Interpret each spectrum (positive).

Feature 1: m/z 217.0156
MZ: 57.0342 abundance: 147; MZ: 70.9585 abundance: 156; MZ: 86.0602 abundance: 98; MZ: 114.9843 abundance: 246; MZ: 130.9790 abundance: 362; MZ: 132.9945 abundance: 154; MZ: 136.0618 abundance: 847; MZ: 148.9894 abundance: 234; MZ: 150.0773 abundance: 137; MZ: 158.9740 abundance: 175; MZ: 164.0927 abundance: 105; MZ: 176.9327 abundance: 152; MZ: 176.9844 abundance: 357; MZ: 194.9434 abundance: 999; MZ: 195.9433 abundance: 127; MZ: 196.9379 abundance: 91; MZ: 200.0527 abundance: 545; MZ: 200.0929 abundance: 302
Probably not a sample metabolite as such: iron adduct ion, FeC7H13O4+. Confidence 0.92. Eluted at 0.6 min.

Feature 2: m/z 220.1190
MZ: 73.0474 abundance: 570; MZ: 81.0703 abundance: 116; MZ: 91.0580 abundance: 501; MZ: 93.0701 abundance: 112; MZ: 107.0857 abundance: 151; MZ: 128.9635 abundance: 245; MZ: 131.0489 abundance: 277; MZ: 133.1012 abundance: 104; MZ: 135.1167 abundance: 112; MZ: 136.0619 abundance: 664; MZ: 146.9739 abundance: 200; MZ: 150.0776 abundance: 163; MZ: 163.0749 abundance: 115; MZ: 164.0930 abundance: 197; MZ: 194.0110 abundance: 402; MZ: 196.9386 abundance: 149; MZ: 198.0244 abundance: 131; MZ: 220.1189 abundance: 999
Small ions: 164.0930 C7H10N5+, 150.0776 C6H8N5+, 81.0703 C6H9+. Eluted at 0.6 min.

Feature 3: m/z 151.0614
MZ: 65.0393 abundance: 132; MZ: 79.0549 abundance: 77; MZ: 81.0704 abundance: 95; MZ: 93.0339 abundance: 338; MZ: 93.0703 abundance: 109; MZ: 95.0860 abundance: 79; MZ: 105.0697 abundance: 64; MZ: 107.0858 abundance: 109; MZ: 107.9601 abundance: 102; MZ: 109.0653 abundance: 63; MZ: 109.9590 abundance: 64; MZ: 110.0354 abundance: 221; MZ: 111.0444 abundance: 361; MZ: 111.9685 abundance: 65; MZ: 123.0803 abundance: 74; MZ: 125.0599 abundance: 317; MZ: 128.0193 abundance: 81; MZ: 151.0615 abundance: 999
Best ion formula, uncertain: C6H7N4O+. Eluted at 0.6 min.

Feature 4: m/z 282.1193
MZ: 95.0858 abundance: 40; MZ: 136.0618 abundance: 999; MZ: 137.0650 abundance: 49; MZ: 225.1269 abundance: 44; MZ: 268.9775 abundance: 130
Ion C11H16N5O4+, likely [M+H]+ of C11H15N5O4; structure open. Confidence 0.81. Eluted at 0.7 min.
Peak formulas, by exact mass: 95.0858: C7H11+

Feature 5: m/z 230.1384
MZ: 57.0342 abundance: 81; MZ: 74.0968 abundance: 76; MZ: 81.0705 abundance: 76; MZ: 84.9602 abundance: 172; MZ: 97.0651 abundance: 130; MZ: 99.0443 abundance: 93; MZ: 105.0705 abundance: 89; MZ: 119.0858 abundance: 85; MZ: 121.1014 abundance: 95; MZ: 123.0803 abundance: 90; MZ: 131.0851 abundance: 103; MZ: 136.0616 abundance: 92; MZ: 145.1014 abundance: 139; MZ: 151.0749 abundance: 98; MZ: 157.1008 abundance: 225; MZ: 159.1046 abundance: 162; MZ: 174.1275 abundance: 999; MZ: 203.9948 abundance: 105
Best ion formula, uncertain: C11H20NO4+. Much of the strong signal is not assigned to this ion. Eluted at 0.7 min.

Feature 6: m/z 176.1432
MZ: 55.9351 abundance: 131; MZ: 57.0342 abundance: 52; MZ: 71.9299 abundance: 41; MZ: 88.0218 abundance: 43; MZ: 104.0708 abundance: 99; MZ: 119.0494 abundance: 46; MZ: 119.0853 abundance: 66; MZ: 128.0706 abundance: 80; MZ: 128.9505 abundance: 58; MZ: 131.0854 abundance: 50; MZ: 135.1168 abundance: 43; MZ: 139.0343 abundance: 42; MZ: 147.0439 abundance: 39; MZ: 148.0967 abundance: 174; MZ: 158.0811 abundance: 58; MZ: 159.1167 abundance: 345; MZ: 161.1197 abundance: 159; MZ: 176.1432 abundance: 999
Best ion formula, uncertain: C12H18N+. May be an in-source fragment. Eluted at 0.7 min.

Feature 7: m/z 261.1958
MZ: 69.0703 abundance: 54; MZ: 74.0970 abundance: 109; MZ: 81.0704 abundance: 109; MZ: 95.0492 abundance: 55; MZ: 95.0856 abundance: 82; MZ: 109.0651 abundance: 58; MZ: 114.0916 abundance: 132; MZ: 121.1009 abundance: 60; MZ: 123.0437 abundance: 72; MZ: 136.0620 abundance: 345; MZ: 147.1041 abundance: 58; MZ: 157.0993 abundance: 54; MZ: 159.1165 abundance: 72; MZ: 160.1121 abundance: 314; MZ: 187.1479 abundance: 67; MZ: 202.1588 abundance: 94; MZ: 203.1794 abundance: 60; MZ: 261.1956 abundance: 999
Ion C16H25N2O+, likely [M+H]+ of C16H24N2O; structure open. A better scan would help confirm this. Confidence 0.89. Eluted at 0.8 min.
Peak formulas, by exact mass: 69.0703: C5H9+ | 74.0970: C4H12N+ | 81.0704: C6H9+ | 95.0492: C6H7O+ | 95.0856: C7H11+ | 109.0651: C7H9O+ | 114.0916: C6H12NO+ | 147.1041: C10H13N+• | 160.1121: C11H14N+ | 187.1479: C14H19+ (C2H6N2O lost) | 202.1588: C14H20N+ (C2H5NO lost) | 203.1794: C15H23+ (CH2N2O lost) | 261.1956: C16H25N2O+ (precursor)
Structure candidates for C16H24N2O [M+H]+, most likely first: CC(=O)NC(C)CCc1ccc2c(c1)CCCN2C (in silico) (7%) | CC1CC2CC3=C(CCC(=O)N3)C3(C1)NCCCC23 (4%) | other (89%)

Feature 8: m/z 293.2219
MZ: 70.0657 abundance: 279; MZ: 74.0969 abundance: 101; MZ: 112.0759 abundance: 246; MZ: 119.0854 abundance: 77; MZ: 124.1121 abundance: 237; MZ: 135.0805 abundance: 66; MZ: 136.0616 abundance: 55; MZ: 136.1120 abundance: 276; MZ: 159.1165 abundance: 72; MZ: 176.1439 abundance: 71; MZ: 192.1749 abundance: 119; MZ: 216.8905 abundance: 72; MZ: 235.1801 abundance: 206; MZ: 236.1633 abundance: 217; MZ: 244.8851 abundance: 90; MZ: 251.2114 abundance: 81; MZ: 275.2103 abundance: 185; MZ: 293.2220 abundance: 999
Ion C17H29N2O2+, likely [M+H]+ of C17H28N2O2; structure open. Confidence 0.76. Eluted at 0.8 min.
Peak formulas, by exact mass: 70.0657: C4H8N+ | 74.0969: C4H12N+ | 112.0759: C6H10NO+ | 119.0854: C9H11+ | 124.1121: C8H14N+ | 135.0805: C9H11O+ | 136.1120: C9H14N+ | 176.1439: C12H18N+ | 192.1749: C13H22N+ | 235.1801: C14H23N2O+ (C3H6O lost) | 251.2114: C15H27N2O+ (C2H2O lost) | 293.2220: C17H29N2O2+ (precursor)

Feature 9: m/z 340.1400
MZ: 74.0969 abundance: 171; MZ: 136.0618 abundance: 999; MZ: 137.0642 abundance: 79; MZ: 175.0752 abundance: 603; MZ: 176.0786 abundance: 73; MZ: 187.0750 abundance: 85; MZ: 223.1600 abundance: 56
Small ions: 74.0969 C4H12N+. Eluted at 0.8 min.

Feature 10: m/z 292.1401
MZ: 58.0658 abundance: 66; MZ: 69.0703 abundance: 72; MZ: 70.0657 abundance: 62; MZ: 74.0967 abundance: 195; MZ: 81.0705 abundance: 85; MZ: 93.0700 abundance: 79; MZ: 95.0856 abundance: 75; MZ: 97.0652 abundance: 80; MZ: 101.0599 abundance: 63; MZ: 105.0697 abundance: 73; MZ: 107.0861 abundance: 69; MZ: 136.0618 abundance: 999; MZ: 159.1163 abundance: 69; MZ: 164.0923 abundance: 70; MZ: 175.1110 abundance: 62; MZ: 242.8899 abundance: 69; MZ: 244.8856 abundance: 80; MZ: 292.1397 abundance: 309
Small ions: 164.0923 C6H14NO4+, 105.0697 C8H9+, 101.0599 C5H9O2+, 97.0652 C6H9O+, 95.0856 C7H11+, 93.0700 C7H9+, 74.0967 C4H12N+, 69.0703 C5H9+. Eluted at 0.9 min.

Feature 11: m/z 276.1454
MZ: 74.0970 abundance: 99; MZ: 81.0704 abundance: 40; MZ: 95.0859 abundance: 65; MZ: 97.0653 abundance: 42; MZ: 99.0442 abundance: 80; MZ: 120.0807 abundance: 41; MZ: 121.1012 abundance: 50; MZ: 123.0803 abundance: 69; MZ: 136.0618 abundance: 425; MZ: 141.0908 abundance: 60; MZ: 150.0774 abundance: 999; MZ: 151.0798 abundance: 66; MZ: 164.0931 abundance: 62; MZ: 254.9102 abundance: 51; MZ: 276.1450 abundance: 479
Formula candidates: C13H18N5O2+, score 0.78. Top candidate: [M+H]+ of C13H17N5O2. Assuming C13H18N5O2+: fragments: 164.0931 C7H10N5+, 150.0774 C6H8N5+, 141.0908 C8H13O2+, 123.0803 C8H11O+, 120.0807 C8H10N+, 99.0442 C5H7O2+, 97.0653 C6H9O+, 95.0859 C7H11+, 81.0704 C6H9+, 74.0970 C4H12N+. Eluted at 0.9 min.

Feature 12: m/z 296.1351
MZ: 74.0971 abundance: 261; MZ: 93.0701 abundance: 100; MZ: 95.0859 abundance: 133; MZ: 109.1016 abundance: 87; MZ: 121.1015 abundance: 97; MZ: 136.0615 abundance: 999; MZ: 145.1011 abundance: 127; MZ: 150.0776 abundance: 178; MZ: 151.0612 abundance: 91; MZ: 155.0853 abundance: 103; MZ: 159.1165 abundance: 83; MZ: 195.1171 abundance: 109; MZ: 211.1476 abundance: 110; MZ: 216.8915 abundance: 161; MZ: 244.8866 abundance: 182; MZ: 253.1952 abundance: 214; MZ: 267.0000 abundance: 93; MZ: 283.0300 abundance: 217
Precursor loses C6H10O4 to 150.0776. Small ions: 155.0853 C12H11+, 151.0612 C6H7N4O+, 150.0776 C6H8N5+, 95.0859 C7H11+, 93.0701 C7H9+. Formula candidates: C12H18N5O4+, score 0.41. Eluted at 1.0 min.

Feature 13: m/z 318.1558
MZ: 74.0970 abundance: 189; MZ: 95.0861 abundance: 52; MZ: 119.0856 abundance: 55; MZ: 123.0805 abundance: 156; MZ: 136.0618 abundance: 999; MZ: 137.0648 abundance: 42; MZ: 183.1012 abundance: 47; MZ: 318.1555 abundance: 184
Best ion formula, uncertain: C15H20N5O3+. Confidence 0.51. Eluted at 1.0 min.
Peak formulas, by exact mass: 74.0970: C4H12N+ | 95.0861: C7H11+ | 119.0856: C9H11+ | 123.0805: C8H11O+ | 183.1012: C10H15O3+ | 318.1555: C15H20N5O3+ (precursor)

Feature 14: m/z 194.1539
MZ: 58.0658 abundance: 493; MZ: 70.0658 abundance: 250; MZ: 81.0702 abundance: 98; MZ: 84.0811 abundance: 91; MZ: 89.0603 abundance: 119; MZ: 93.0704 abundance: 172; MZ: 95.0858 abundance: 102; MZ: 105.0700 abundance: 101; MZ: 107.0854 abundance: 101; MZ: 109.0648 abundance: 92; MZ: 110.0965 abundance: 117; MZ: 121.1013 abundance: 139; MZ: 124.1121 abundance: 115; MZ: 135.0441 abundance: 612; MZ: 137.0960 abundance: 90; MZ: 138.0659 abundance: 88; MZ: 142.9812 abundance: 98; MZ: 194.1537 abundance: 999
Composition C12H20NO+; not identified further. Confidence 0.99. Eluted at 1.0 min.
Peak formulas, by exact mass: 58.0658: C3H8N+ | 70.0658: C4H8N+ | 81.0702: C6H9+ | 84.0811: C5H10N+ | 93.0704: C7H9+ | 95.0858: C7H11+ (C5H9NO lost) | 105.0700: C8H9+ (C4H11NO lost) | 107.0854: C8H11+ (C4H9NO lost) | 109.0648: C7H9O+ (C5H11N lost) | 110.0965: C7H12N+ (C5H8O lost) | 124.1121: C8H14N+ (C4H6O lost) | 137.0960: C9H13O+ (C3H7N lost) | 194.1537: C12H20NO+ (precursor)

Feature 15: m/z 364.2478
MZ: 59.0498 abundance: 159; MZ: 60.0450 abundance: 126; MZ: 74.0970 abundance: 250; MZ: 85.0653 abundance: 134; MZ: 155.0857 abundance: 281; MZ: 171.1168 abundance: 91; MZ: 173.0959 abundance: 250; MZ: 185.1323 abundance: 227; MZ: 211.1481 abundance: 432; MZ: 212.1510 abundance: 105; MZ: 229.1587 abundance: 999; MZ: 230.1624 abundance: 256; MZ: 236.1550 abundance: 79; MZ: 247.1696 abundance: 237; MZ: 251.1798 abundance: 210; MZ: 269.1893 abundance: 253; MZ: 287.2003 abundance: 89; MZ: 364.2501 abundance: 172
Ion C21H34NO4+, likely [M+H]+ of C21H33NO4; structure open. Confidence 0.80. Eluted at 1.1 min.
Peak formulas, by exact mass: 59.0498: C3H7O+ | 60.0450: C2H6NO+ | 74.0970: C4H12N+ | 85.0653: C5H9O+ | 155.0857: C12H11+ | 173.0959: C12H13O+ | 185.1323: C14H17+ | 229.1587: C16H21O+ | 247.1696: C16H23O2+ | 251.1798: C19H23+ | 269.1893: C19H25O+ (C2H9NO3 lost) | 287.2003: C19H27O2+ (C2H7NO2 lost) | 364.2501: C21H34NO4+ (precursor)

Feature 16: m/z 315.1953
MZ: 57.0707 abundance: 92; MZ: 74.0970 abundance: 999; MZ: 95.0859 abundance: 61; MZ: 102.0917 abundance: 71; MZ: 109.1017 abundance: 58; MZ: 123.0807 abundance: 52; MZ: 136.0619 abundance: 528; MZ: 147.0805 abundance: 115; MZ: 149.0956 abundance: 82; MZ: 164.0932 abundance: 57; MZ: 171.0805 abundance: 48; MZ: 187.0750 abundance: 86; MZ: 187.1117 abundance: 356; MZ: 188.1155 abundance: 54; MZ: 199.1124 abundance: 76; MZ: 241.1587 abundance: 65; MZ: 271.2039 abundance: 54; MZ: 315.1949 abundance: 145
Ion C20H27O3+, likely [M+H]+ of C20H26O3; structure open. Much of the strong signal is not assigned to this ion. Eluted at 1.1 min.

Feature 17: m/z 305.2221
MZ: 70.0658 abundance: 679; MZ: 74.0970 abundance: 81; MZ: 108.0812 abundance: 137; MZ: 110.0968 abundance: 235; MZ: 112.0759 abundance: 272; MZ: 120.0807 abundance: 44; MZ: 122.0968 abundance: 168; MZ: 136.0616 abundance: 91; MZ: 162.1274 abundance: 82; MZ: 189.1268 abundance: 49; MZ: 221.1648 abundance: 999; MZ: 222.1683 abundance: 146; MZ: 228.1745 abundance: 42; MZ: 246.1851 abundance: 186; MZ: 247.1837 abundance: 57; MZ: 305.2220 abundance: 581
Best ion formula, uncertain: C18H29N2O2+. Confidence 0.77. Eluted at 1.2 min.
Peak formulas, by exact mass: 70.0658: C4H8N+ | 74.0970: C4H12N+ | 108.0812: C7H10N+ | 110.0968: C7H12N+ | 112.0759: C6H10NO+ | 120.0807: C8H10N+ | 122.0968: C8H12N+ | 162.1274: C11H16N+ | 189.1268: C13H17O+ | 221.1648: C13H21N2O+ (C5H8O lost) | 228.1745: C16H22N+ (C2H7NO2 lost) | 246.1851: C16H24NO+ (C2H5NO lost) | 305.2220: C18H29N2O2+ (precursor)

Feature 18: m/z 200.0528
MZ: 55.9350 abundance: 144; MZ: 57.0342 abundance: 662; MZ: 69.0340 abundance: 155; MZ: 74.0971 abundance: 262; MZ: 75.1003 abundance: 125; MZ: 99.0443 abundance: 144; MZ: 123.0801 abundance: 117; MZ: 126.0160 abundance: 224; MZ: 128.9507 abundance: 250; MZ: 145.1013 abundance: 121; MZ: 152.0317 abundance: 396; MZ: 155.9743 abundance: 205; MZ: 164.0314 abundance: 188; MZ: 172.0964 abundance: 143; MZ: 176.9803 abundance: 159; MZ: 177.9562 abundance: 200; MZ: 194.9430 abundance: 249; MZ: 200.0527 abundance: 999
Precursor loses 2 H2O to 164.0314. Small ions: 99.0443 C5H7O2+, 69.0340 C4H5O+. Eluted at 1.2 min.

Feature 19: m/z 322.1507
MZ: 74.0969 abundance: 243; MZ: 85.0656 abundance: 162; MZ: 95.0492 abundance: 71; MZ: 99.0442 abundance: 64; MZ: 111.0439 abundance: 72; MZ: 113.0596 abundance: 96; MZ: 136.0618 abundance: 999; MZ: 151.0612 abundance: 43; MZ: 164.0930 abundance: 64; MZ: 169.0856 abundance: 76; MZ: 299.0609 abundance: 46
Small ions: 164.0930 C7H10N5+, 113.0596 C6H9O2+, 111.0439 C6H7O2+, 99.0442 C5H7O2+, 95.0492 C6H7O+, 74.0969 C4H12N+. Formula candidates: C14H20N5O4+, score 0.48. Eluted at 1.2 min.

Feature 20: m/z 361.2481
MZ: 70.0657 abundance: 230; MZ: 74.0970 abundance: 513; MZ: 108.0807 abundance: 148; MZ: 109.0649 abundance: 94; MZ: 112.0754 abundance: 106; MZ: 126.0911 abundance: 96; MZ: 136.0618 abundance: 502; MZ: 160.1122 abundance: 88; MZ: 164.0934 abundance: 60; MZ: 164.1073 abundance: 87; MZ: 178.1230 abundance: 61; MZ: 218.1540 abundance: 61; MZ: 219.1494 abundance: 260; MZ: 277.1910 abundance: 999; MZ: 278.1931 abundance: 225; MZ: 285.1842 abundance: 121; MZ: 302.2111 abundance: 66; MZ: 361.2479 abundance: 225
Small ions: 164.1073 C10H14NO+, 164.0934 C7H10N5+, 160.1122 C11H14N+, 126.0911 C7H12NO+, 112.0754 C6H10NO+, 109.0649 C7H9O+, 108.0807 C7H10N+. Eluted at 1.4 min.

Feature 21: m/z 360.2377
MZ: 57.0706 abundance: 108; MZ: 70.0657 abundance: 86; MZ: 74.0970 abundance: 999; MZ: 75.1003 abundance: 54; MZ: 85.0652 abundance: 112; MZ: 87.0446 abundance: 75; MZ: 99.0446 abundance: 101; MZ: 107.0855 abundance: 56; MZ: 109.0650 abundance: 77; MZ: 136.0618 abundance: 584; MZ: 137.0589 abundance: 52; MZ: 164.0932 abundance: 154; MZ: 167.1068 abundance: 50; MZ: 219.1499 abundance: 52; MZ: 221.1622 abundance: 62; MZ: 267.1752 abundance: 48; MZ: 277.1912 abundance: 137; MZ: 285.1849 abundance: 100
Best ion formula, uncertain: C18H34NO6+. Confidence 0.51. Eluted at 1.4 min.
Peak formulas, by exact mass: 57.0706: C4H9+ | 70.0657: C4H8N+ | 74.0970: C4H12N+ | 85.0652: C5H9O+ | 87.0446: C4H7O2+ | 99.0446: C5H7O2+ | 107.0855: C8H11+ | 109.0650: C7H9O+ | 167.1068: C10H15O2+

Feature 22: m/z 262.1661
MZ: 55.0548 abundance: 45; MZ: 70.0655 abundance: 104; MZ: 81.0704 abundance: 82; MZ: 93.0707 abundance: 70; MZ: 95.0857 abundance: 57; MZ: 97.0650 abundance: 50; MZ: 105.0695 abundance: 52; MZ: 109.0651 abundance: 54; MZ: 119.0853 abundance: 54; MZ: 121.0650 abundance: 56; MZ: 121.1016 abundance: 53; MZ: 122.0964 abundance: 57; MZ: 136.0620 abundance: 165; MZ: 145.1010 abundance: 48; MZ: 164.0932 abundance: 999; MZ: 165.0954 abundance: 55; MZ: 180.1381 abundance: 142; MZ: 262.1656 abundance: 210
Formula candidates: C13H20N5O+, score 0.59. Assuming C13H20N5O+: main product ions: 180.1381 C11H18NO+, 164.0932 C7H10N5+, 122.0964 C8H12N+, 121.0650 C8H9O+, 119.0853 C9H11+, 109.0651 C7H9O+, 105.0695 C8H9+, 97.0650 C6H9O+, 95.0857 C7H11+, 93.0707 C7H9+, 81.0704 C6H9+, 70.0655 C4H8N+, 55.0548 C4H7+. Eluted at 1.4 min.

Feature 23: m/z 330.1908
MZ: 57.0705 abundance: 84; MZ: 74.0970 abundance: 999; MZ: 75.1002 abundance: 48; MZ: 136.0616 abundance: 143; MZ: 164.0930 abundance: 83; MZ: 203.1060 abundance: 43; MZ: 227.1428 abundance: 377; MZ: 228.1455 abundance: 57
Small ions: 164.0930 C7H10N5+, 74.0970 C4H12N+. Formula candidates: C16H28NO6+, score 0.25. Eluted at 1.5 min.

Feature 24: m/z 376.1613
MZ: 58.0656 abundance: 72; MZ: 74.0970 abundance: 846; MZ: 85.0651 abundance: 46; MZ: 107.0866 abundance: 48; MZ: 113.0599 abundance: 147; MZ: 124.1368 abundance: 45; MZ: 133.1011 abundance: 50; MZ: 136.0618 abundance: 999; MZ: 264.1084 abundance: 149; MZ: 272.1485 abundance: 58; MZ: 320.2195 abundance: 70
Small ions: 113.0599 C6H9O2+, 74.0970 C4H12N+, 58.0656 C3H8N+. Eluted at 1.5 min.

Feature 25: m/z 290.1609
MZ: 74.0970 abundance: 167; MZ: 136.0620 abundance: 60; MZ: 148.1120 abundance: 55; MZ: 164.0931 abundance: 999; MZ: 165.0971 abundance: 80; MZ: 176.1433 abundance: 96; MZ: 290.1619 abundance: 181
Ion C14H20N5O2+, likely [M+H]+ of C14H19N5O2; structure open. Confidence 0.70. Eluted at 1.5 min.
Peak formulas, by exact mass: 74.0970: C4H12N+ | 148.1120: C10H14N+ | 164.0931: C7H10N5+ | 176.1433: C12H18N+ | 290.1619: C14H20N5O2+ (precursor)

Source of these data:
Source given for the study: environmental samples
Mass spectrometer: Q Exactive HF
Preparation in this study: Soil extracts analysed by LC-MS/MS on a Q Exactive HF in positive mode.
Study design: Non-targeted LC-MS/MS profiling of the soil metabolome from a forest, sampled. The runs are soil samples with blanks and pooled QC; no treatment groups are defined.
Material: forest soil
Setting: forest
Method: positive mode LC-MS/MS, Q Exactive HF
Title: Tuebingen Forest Soil Meta-Metabolome
Keywords: Soil, Meta-Metabolome
Accession: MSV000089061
